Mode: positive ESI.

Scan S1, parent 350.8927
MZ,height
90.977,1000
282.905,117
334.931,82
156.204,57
Likely inorganic or metal-containing ion. A better scan would help confirm this. It comes off at 8.2 min.

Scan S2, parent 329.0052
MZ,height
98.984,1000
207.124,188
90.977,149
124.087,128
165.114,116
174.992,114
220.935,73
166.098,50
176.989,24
Likely inorganic or metal-containing ion. It comes off at 9.3 min.

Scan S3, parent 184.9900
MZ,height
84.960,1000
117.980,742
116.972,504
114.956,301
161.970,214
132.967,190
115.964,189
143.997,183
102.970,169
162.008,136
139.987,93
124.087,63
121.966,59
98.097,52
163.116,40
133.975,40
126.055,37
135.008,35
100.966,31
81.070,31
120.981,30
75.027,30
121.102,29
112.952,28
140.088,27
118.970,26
Likely inorganic or metal-containing ion. It comes off at 9.5 min.

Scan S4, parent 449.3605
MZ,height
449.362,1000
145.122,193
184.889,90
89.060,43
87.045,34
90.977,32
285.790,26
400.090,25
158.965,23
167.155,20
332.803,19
Unknown. It comes off at 10.8 min.

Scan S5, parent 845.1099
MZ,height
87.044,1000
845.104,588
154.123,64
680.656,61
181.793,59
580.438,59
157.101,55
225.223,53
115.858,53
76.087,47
Unassigned. It comes off at 11.0 min.

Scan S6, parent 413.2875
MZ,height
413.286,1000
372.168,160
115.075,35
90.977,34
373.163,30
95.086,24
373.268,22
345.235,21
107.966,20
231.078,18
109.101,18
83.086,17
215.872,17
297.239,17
Ion formula probably C21H42NaO6+. Another ion of the same compound would help confirm this. It comes off at 11.2 min.

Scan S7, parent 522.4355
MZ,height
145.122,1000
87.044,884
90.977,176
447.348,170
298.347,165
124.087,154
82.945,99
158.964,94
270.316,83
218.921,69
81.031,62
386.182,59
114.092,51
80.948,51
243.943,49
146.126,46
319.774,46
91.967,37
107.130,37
Ion formula probably C28H60NO7+. Another ion of the same compound would help confirm this. It comes off at 11.2 min.
Peaks: m/z 87.044 C4H7O2+; m/z 114.092 C6H12NO+; m/z 145.122 C8H17O2+; m/z 270.316 C18H40N+; m/z 298.347 C20H44N+

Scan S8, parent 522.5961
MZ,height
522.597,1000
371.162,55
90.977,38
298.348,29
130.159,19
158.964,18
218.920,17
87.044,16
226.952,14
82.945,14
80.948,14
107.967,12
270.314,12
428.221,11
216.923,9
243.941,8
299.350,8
Unknown. It comes off at 11.4 min.

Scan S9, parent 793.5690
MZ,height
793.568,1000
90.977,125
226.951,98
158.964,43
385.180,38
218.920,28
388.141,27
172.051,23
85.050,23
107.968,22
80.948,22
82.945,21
Ion formula probably C40H82NaO13+. Another ion of the same compound would help confirm this. It comes off at 11.8 min.

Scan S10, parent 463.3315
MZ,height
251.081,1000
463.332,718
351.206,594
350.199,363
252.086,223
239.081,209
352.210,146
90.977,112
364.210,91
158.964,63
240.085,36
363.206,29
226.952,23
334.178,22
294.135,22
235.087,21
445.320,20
[M+H]+ of C30H42N2O2; a weak lead is 1,4-bis(octylamino)anthracene-9,10-dione, CCCCCCCCNc1ccc(NCCCCCCCC)c2c1C(=O)c1ccccc1C2=O or something close to it. Class: Anthracenes. It comes off at 12.0 min.
Structure candidates for C30H42N2O2 [M+H]+, most likely first: 1,4-bis(octylamino)anthracene-9,10-dione, CCCCCCCCNc1ccc(NCCCCCCCC)c2c1C(=O)c1ccccc1C2=O (26%); 1,4-bis(2-ethylhexylamino)anthracene-9,10-dione, CCCCC(CC)CNc1ccc(NCC(CC)CCCC)c2c1C(=O)c1ccccc1C2=O (26%); none of these (48%)
Peaks: m/z 239.081 C14H11N2O2+; m/z 251.081 C15H11N2O2+; m/z 350.199 C22H26N2O2+•; m/z 351.206 C22H27N2O2+; m/z 463.332 C30H43N2O2+ precursor

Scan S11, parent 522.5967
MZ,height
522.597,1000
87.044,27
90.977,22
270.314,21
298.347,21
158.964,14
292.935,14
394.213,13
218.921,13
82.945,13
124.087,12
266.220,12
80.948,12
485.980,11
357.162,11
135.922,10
Ion formula probably C36H76N+. It comes off at 13.0 min.

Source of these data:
Acquired on: Q Exactive
Sample metadata: run type: blank; method: positive mode
Title: Marine DOM Hawaii K-Bay Survey
Accession: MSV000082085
